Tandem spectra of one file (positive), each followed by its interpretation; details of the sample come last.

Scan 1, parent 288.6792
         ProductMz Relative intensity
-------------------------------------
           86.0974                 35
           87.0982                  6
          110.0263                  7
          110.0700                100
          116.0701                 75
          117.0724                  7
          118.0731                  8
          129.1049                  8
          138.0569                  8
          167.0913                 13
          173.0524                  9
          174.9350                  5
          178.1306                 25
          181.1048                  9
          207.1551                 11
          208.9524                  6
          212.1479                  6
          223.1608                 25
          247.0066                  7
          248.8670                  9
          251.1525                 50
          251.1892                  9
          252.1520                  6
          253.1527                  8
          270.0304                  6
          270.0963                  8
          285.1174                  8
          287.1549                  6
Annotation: Low-mass fragments fit 86.0974 C5H12N+. Often a marker: 86.0974 (leucine or isoleucine immonium); isomers are possible. Retention time: 673 s.

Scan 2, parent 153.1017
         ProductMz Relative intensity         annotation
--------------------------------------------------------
           96.0778                  9
          110.0843                  5
          110.9104                  6
          111.0931                  7
          123.0920                 20 C7H11N2+ (CH2O lost)
          129.9935                  6
          135.0749                  9
          135.0922                 16 C8H11N2+ (H2O lost)
          136.0746                  6 C8H10NO+ (NH3 lost)
          142.9396                  5
          153.1022                100        precursor
Annotation: Likely formula C8H12N2O ([M+H]+, ion C8H13N2O+). Confidence 0.74. Retention time: 674 s.
Candidates for C8H12N2O [M+H]+, with the chance of each: 0.05 CCc1cncc(CCO)n1 (in silico); 0.05 1-(2-oxoethyl)piperidine-4-carbonitrile, N#CC1CCN(CC=O)CC1; 0.90 something else

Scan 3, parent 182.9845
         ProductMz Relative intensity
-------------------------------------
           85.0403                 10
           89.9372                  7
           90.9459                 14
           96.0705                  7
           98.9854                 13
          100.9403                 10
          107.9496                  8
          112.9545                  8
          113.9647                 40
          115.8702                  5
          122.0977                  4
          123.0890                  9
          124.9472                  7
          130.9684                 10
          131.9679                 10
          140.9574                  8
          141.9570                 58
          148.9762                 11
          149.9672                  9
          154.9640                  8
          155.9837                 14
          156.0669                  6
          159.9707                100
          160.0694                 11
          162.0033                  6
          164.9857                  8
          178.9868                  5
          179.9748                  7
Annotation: Likely inorganic or metal-containing ion. Confidence 0.80. Retention time: 677 s.

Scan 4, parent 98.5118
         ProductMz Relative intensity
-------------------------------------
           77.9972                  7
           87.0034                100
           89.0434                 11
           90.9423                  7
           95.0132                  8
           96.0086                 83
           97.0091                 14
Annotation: Not annotated. Retention time: 651 s.

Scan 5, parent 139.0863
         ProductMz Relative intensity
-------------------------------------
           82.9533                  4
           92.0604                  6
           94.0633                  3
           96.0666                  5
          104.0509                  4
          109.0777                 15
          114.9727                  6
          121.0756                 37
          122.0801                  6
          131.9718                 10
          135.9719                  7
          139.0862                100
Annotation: Ion formula C7H11N2O+; adduct and structure open. A better scan would help confirm this. Retention time: 659 s.

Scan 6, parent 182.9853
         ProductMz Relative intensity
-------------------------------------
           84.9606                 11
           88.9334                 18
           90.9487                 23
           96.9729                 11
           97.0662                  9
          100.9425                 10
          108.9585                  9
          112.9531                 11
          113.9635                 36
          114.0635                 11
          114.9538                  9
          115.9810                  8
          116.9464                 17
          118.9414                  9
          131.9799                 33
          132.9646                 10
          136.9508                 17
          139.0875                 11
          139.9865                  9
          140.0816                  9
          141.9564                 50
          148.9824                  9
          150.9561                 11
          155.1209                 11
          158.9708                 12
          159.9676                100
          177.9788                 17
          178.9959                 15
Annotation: Likely inorganic or metal-containing ion. A better scan would help confirm this. Confidence 0.78. Retention time: 670 s.

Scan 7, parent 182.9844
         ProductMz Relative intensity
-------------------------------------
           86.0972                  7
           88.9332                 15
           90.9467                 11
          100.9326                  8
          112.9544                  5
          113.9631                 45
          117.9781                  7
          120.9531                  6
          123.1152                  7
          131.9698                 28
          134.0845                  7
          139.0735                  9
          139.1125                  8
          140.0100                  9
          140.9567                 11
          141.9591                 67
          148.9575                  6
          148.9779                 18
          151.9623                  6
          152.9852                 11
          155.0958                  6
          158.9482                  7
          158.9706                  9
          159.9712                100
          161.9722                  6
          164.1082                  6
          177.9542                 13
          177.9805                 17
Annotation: Likely inorganic or metal-containing ion. Confidence 0.80. Retention time: 679 s.

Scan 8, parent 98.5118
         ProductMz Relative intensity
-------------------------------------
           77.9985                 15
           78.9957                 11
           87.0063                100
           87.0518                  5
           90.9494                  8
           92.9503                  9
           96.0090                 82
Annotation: No annotation. Retention time: 672 s.

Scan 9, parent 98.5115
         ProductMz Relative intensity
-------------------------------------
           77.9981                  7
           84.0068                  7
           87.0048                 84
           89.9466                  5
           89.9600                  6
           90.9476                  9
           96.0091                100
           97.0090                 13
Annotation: No confident match or formula. Retention time: 681 s.

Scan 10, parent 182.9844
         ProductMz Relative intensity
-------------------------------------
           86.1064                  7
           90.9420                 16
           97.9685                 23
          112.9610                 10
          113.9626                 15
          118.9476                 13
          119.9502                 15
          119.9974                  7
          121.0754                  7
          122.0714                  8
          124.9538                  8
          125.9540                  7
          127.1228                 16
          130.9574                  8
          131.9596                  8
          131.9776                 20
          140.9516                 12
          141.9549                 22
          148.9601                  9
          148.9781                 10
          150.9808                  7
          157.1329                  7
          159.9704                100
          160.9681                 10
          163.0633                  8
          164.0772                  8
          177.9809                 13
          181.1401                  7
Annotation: Likely inorganic or metal-containing ion. A better scan would help confirm this. Confidence 0.78. Retention time: 680 s.

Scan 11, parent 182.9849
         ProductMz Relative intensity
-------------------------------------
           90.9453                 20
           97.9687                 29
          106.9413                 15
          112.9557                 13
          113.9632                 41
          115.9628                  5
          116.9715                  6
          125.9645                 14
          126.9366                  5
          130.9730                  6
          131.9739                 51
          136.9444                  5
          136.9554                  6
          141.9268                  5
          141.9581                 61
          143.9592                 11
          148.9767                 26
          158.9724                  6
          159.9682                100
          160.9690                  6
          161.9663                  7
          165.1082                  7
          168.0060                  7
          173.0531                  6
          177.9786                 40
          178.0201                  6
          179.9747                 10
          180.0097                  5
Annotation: Likely inorganic or metal-containing ion. Confidence 0.80. Retention time: 646 s.

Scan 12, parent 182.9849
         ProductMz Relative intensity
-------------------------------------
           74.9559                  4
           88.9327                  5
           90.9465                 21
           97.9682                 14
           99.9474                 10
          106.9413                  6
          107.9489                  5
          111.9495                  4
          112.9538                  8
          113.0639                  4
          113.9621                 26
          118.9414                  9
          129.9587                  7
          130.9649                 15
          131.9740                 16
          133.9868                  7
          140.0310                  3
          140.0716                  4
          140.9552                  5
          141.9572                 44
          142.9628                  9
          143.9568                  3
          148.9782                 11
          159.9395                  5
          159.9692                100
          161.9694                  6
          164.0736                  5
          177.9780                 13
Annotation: Likely inorganic or metal-containing ion. Confidence 0.80. Retention time: 645 s.

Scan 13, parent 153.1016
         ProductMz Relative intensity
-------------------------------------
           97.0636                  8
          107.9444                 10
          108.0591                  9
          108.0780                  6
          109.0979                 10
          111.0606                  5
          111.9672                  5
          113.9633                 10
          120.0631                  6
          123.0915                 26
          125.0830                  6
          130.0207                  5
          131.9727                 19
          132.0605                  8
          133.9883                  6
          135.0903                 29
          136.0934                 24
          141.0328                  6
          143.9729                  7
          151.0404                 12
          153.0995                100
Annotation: Mass differences fit H2O to 135.0903, CH2O to 123.0915. Retention time: 675 s.

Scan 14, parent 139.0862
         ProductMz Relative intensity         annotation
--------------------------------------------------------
           88.9527                  4
           99.9232                  3
           99.9462                  8
          108.9560                  5
          109.0761                 13 C6H9N2+ (CH2O lost)
          109.9598                  8
          111.0821                  3
          111.0963                  4
          116.0223                  6
          116.9609                  6
          121.0749                 47 C7H9N2+ (H2O lost)
          122.0768                  6
          128.9634                  3
          139.0861                100        precursor
Annotation: Likely formula C7H10N2O ([M+H]+, ion C7H11N2O+). A better scan would help confirm this. Confidence 0.89. Retention time: 683 s.
Candidates for C7H10N2O [M+H]+, with the chance of each: 0.07 3,4,5,6-tetrahydro-2H-cyclopenta[c]pyrazole-3a-carbaldehyde, O=CC12CCCC1=NNC2; 0.04 3-(2-methyl-1H-imidazol-5-yl)prop-2-en-1-ol, Cc1ncc(C=CCO)[nH]1; 0.03 (5,6-dimethylpyrimidin-4-yl)methanol, Cc1ncnc(CO)c1C; 0.03 (5,6-dimethylpyrazin-2-yl)methanol, Cc1ncc(CO)nc1C; 0.83 something else

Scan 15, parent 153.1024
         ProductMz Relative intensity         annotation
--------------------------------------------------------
           82.0267                  8
          107.0629                  8
          110.0729                  6
          113.9634                 12
          115.0027                  5
          121.0757                  6 C7H9N2+ (CH4O lost)
          123.0925                 47 C7H11N2+ (CH2O lost)
          125.1049                  6
          131.9600                  8
          132.0829                  7
          133.9819                  7
          135.0010                  7
          135.0906                 21 C8H11N2+ (H2O lost)
          138.0800                  7
          153.1025                100        precursor
Annotation: Likely formula C8H12N2O ([M+H]+, ion C8H13N2O+). Confidence 0.87. Retention time: 675 s.

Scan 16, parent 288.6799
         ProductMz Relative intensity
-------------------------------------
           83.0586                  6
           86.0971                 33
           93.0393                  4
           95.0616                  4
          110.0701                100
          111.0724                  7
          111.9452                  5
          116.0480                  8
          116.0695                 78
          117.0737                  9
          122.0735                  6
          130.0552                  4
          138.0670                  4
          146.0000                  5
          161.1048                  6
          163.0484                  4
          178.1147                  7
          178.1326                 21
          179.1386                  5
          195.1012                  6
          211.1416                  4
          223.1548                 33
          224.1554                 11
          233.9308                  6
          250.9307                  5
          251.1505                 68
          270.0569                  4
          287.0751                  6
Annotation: Low-mass fragments fit 86.0971 C5H12N+. Often a marker: 86.0971 (leucine or isoleucine immonium); isomers are possible. Retention time: 672 s.

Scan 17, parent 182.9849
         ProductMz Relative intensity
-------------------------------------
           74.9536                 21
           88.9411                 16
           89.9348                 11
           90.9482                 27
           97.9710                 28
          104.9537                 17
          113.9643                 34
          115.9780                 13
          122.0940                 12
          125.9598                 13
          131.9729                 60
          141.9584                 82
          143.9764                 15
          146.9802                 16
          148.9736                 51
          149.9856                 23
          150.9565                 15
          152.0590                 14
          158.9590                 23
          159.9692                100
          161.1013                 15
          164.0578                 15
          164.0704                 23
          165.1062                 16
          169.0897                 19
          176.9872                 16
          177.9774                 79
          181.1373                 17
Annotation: Likely inorganic or metal-containing ion. A better scan would help confirm this. Confidence 0.78. Retention time: 669 s.

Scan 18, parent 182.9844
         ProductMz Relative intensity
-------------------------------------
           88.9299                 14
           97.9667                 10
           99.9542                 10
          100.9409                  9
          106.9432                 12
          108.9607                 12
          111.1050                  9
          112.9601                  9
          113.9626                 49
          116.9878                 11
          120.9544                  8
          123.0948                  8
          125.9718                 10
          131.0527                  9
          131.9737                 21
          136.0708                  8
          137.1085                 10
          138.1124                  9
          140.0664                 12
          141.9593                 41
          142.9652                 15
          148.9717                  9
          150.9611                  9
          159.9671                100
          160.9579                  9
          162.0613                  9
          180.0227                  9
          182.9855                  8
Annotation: Likely inorganic or metal-containing ion. A better scan would help confirm this. Confidence 0.78. Retention time: 669 s.

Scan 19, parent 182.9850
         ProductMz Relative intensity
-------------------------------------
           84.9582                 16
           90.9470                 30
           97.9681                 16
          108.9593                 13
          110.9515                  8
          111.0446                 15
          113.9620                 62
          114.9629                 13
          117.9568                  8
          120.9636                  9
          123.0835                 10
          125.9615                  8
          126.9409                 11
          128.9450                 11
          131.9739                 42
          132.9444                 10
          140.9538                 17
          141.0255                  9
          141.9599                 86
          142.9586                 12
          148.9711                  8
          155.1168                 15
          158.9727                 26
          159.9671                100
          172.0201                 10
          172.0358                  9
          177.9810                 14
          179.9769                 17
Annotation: Likely inorganic or metal-containing ion. A better scan would help confirm this. Confidence 0.78. Retention time: 668 s.

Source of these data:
Species named by the depositors: Escherichia coli
Acquired on: maXis 4G
Preparation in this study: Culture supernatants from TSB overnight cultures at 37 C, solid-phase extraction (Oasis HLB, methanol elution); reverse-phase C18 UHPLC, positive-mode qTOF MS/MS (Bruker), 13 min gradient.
Material: culture supernatant
Extract: solid-phase extraction, methanol eluate
Medium: tryptic soy broth
Dataset: AMG Bloom Attack
Accession: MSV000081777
